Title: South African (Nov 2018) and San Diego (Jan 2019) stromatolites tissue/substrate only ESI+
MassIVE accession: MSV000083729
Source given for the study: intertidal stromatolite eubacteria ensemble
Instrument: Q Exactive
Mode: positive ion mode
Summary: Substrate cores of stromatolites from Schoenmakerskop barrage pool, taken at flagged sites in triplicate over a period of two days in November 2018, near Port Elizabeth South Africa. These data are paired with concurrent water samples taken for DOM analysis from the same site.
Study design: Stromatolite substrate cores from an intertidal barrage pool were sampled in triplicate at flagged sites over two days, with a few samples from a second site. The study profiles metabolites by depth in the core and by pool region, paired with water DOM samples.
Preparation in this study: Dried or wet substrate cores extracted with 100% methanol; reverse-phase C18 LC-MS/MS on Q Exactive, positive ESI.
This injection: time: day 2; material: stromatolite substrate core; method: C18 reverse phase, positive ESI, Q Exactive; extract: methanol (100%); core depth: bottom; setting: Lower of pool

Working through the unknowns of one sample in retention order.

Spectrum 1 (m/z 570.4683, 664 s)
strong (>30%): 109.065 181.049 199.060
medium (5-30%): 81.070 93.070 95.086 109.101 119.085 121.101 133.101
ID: Low-mass fragments fit 133.101 C10H13+, 121.101 C9H13+, 119.085 C9H11+, 109.101 C8H13+, 109.065 C7H9O+, 95.086 C7H11+, 93.070 C7H9+, 81.070 C6H9+.

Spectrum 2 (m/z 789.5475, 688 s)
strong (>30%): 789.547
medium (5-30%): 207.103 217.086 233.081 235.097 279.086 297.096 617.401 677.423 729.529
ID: Best ion formula, uncertain: C44H78NaO10+. Confidence 0.60.
Peak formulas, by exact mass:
- m/z 217.086 C13H13O3+
- m/z 233.081 C13H13O4+
- m/z 235.097 C13H15O4+
- m/z 279.086 C14H15O6+
- m/z 297.096 C14H17O7+
- m/z 617.401 C34H58NaO8+
- m/z 677.423 C36H62NaO10+
- m/z 789.547 C44H78NaO10+ (precursor)

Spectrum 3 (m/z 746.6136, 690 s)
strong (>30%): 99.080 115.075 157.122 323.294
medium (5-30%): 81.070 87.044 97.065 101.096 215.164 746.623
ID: Candidate ion formulas, none certain: C42H84NO9+ 0.82. The first would be C42H83NO9 as [M+H]+. Under C42H84NO9+: fragments: 323.294 C21H39O2+, 215.164 C12H23O3+, 157.122 C9H17O2+, 115.075 C6H11O2+, 101.096 C6H13O+, 99.080 C6H11O+, 97.065 C6H9O+, 87.044 C4H7O2+, 81.070 C6H9+.

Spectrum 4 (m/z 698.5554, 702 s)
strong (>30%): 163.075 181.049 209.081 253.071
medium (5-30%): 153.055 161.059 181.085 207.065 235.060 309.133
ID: Low-mass fragments fit 153.055 C8H9O3+.

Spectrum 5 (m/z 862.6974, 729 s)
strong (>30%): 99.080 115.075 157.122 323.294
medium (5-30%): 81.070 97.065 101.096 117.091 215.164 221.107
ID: Low-mass fragments fit 157.122 C9H17O2+, 117.091 C6H13O2+, 115.075 C6H11O2+, 101.096 C6H13O+, 99.080 C6H11O+, 97.065 C6H9O+, 81.070 C6H9+.

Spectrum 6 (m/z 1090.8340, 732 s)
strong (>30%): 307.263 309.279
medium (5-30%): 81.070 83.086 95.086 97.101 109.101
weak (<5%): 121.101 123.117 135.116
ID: Best ion formula, uncertain: C60H116NO15+. Confidence 0.61.
Peak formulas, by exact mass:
- m/z 81.070 C6H9+
- m/z 83.086 C6H11+
- m/z 95.086 C7H11+
- m/z 97.101 C7H13+
- m/z 109.101 C8H13+
- m/z 307.263 C20H35O2+
- m/z 309.279 C20H37O2+
Structure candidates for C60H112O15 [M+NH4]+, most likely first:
- 12% CCCCCC=CCC=CCCCCCCCC(=O)OCCOCCOCCOCCOCCOCCOCCOCCOCCOCCOCCOCCOC(=O)CCCCCCCC=CCCCCCCCC (in silico)
- 88% not listed

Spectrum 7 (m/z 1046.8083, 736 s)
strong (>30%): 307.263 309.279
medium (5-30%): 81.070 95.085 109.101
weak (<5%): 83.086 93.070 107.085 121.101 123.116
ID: Low-mass fragments fit 109.101 C8H13+, 95.085 C7H11+, 81.070 C6H9+.

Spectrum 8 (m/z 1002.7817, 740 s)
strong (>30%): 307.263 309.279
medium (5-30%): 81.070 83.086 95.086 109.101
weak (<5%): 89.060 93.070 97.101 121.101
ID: Low-mass fragments fit 109.101 C8H13+, 95.086 C7H11+, 83.086 C6H11+, 81.070 C6H9+.

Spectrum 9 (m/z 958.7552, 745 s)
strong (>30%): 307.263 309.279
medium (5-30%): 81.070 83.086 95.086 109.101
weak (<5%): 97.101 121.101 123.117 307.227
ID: Low-mass fragments fit 109.101 C8H13+, 95.086 C7H11+, 83.086 C6H11+, 81.070 C6H9+.

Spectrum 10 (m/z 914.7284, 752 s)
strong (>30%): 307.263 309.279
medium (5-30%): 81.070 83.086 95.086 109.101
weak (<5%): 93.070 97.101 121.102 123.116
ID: Low-mass fragments fit 109.101 C8H13+, 95.086 C7H11+, 83.086 C6H11+, 81.070 C6H9+.

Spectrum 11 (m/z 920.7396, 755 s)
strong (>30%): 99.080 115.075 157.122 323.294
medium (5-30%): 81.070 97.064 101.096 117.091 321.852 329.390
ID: Low-mass fragments fit 157.122 C9H17O2+, 117.091 C6H13O2+, 115.075 C6H11O2+, 99.080 C6H11O+, 81.070 C6H9+.
